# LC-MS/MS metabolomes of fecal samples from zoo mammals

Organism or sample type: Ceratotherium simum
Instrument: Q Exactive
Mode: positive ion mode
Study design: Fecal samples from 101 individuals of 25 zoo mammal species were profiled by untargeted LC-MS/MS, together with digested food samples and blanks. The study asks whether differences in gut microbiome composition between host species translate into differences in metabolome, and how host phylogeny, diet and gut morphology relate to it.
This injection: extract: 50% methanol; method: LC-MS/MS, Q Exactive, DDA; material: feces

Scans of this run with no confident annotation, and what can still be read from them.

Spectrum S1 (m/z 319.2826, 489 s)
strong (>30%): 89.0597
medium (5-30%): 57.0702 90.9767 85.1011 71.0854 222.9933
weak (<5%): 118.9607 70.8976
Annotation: Likely Triethylene Glycol Monododecyl Ether, CCCCCCCCCCCCOCCOCCOCCO or a close isomer (C18H38O4, [M+H]+). Class: Organooxygen compounds.
Fragment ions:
  57.0702 C4H9+
  71.0854 C5H11+
  85.1011 C6H13+
Candidates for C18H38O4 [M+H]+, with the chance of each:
  Triethylene Glycol Monododecyl Ether, CCCCCCCCCCCCOCCOCCOCCO 74%
  other 26%

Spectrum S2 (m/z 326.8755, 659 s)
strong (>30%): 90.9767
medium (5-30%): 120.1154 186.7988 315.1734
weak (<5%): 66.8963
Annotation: Likely inorganic or metal-containing ion.

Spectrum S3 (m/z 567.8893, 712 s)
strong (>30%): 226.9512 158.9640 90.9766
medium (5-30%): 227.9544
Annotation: Likely inorganic or metal-containing ion.

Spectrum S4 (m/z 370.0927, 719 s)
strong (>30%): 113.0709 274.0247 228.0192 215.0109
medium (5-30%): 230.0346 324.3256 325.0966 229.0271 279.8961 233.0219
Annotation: Low-mass fragments fit 113.0709 C5H9N2O+. Formula: undetermined. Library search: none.

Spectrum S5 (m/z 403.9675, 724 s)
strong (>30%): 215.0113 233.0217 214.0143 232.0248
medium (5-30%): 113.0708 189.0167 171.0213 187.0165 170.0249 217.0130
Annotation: Low-mass fragments fit 113.0708 C5H9N2O+. Formula: undetermined. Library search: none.

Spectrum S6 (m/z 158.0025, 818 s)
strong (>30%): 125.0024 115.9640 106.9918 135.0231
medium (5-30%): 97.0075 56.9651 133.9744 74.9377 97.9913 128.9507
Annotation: Probably not a sample metabolite as such: calcium adduct ion, CaC6H4N3+.
